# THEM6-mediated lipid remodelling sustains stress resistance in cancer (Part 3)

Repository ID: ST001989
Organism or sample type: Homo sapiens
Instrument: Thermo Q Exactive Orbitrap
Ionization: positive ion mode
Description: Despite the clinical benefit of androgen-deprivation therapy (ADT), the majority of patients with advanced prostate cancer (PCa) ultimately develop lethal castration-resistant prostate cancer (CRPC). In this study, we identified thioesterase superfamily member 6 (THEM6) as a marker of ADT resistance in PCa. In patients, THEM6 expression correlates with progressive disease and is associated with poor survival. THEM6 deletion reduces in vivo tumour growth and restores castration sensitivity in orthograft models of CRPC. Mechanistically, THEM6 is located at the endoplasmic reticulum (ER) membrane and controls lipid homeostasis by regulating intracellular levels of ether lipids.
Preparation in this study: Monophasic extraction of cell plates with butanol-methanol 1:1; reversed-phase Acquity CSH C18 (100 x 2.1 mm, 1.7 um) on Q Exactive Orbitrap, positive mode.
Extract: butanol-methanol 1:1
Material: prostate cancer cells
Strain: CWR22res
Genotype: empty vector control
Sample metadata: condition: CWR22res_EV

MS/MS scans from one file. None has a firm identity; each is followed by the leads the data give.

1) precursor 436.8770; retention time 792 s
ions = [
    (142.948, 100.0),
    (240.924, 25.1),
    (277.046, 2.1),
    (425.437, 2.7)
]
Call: Probably not a sample metabolite as such: salt cluster ion, C4H11O12P2Na2K2+. (p = 0.71)

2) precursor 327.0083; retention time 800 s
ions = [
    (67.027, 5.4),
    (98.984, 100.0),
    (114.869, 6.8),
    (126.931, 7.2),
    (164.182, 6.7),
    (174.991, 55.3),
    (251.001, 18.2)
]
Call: Ion formula probably C9H19Cl3O4P+.

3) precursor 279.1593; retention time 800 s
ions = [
    (57.070, 23.0, "C4H9+"),
    (149.023, 100.0, "C8H5O3+ (C8H18O lost)"),
    (164.929, 1.6),
    (167.033, 2.5),
    (191.070, 1.0),
    (205.086, 1.9),
    (209.080, 1.3),
    (223.096, 1.5)
]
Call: Tentatively Dibutyl phthalate, CCCCOC(=O)c1ccccc1C(=O)OCCCC or a related isomer (C16H22O4, [M+H]+). (p = 0.55).
Chance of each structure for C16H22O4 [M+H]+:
Dibutyl phthalate, CCCCOC(=O)c1ccccc1C(=O)OCCCC 55%
Diisobutyl phthalate, CC(C)COC(=O)c1ccccc1C(=O)OCC(C)C 11%
something else 34%

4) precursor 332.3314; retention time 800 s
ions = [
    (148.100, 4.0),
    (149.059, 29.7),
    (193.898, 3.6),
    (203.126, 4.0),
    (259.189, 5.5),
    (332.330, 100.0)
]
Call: Ion formula probably C23H42N+.

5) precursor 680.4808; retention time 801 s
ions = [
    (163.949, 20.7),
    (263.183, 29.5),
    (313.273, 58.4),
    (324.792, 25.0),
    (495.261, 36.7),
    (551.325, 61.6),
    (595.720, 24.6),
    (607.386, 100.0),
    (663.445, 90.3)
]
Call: Ion formula probably C42H67NO4P+. This spectrum alone may not be enough to confirm it.

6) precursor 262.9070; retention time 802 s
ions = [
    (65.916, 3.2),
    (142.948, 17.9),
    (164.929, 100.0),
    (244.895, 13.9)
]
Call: Reads as inorganic or metal-containing ion. (p = 0.80)

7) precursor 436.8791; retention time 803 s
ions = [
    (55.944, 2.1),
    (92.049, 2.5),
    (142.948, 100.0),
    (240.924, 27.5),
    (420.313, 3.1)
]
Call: Reads as inorganic or metal-containing ion. (p = 0.65)

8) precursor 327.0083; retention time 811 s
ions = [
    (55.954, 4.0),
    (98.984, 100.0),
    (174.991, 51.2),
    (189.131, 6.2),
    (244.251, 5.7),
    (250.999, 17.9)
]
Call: Ion formula probably C9H19Cl3O4P+. (p = 0.80).
Chance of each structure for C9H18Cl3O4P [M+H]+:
Tris(2-chloropropyl) phosphate, CC(Cl)COP(=O)(OCC(C)Cl)OCC(C)Cl 39%
Tris(1-chloro-2-propyl)phosphate, CC(CCl)OP(=O)(OC(C)CCl)OC(C)CCl 17%
bis(1-chloropropan-2-yl) 2-chloropropyl phosphate, CC(Cl)COP(=O)(OC(C)CCl)OC(C)CCl 6%
1-chloropropan-2-yl bis(2-chloropropyl) phosphate, CC(Cl)COP(=O)(OCC(C)Cl)OC(C)CCl 4%
Tris(3-chloropropyl) phosphate, O=P(OCCCCl)(OCCCCl)OCCCCl 4%
something else 30%
